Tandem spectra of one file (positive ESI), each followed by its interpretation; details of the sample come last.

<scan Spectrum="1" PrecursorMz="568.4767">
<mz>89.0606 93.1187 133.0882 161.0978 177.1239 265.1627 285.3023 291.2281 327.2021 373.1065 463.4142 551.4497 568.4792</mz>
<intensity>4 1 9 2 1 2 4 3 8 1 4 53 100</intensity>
<assignment>"" "" "" "" "" "" "" "" "C14H31O8+" "" "" "C30H63O8+ (NH3 lost)" "precursor"</assignment>
</scan>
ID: [M+NH4]+ of C30H62O8; a weak lead is CCCCCCCCCCCCCCCCOCCOCCOCCOCCOCCOCCOCCO or something close to it. Likely class: Organooxygen compounds. Retention 208 s.
Candidates for C30H62O8 [M+NH4]+, with the chance of each: 67% CCCCCCCCCCCCCCCCOCCOCCOCCOCCOCCOCCOCCO; 33% none of these

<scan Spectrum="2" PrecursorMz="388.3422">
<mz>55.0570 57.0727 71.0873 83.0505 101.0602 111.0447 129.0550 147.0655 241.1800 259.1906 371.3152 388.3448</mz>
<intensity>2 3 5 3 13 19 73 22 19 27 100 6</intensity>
<assignment>"" "" "" "" "C5H9O2+" "C6H7O2+" "C6H9O3+" "C6H11O4+" "" "C14H27O4+" "C22H43O4+ (NH3 lost)" "precursor"</assignment>
</scan>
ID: [M+NH4]+ of C22H42O4; best candidate, uncertain: Di(2-ethylhexyl) adipate, CCCCC(CC)COC(=O)CCCCC(=O)OCC(CC)CCCC. Likely class: Fatty Acyls. Retention 213 s.
Candidates for C22H42O4 [M+NH4]+, with the chance of each: 66% Di(2-ethylhexyl) adipate, CCCCC(CC)COC(=O)CCCCC(=O)OCC(CC)CCCC; 7% Dioctyl adipate, CCCCCCCCOC(=O)CCCCC(=O)OCCCCCCCC; 27% none of these

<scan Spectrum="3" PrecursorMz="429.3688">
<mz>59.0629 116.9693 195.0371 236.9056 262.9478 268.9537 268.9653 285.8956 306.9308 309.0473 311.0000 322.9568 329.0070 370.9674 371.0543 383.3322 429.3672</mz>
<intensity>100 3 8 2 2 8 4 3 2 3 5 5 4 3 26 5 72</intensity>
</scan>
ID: Ion formula probably C24H49N2O4+. This ion alone may not settle the call. Retention 214 s.

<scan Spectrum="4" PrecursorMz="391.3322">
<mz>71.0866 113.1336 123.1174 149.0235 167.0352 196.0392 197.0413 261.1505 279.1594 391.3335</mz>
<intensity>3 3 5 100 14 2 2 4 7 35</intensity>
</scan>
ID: Formula candidates: C22H48O3P+, score 0.20. Retention 221 s.

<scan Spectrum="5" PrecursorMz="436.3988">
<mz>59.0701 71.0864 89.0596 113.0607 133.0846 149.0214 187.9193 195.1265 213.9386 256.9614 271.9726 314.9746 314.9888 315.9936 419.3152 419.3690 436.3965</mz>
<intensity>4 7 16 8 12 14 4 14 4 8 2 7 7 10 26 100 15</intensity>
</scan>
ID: Composition C24H54NO5+; not identified further. A better scan would help confirm this. Retention 226 s.

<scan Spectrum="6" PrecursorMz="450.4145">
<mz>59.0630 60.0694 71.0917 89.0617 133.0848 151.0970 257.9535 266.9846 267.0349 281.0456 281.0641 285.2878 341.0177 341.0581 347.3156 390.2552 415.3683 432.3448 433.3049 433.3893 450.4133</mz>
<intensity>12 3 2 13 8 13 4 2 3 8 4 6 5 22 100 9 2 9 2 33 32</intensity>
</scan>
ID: Mass differences fit NH3 to 433.3893. Retention 231 s.

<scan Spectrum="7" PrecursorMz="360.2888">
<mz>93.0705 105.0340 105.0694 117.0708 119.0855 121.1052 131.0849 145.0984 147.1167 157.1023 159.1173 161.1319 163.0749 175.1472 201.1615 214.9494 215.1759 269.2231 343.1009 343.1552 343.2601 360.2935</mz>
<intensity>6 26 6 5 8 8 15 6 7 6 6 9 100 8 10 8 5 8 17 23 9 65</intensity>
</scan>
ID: Formula candidates: C23H38NO2+, score 0.80. The first would be C23H37NO2 as [M+H]+. If C23H38NO2+: peaks explained: 163.0749 C10H11O2+, 161.1319 C12H17+, 159.1173 C12H15+, 147.1167 C11H15+, 131.0849 C10H11+, 119.0855 C9H11+, 117.0708 C9H9+, 105.0694 C8H9+, 105.0340 C7H5O+, 93.0705 C7H9+. Retention 234 s.

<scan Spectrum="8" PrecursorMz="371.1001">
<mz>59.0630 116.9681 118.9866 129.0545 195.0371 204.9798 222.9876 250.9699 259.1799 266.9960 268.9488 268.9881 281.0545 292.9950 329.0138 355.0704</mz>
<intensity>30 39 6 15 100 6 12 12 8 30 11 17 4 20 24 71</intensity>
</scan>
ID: Reads as siloxane background ion. A better scan would help confirm this. Retention 240 s.

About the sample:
Organism: Mus musculus
Sample: method: positive ion mode; material: Retina; health: control; genotype: db/m control
Dataset: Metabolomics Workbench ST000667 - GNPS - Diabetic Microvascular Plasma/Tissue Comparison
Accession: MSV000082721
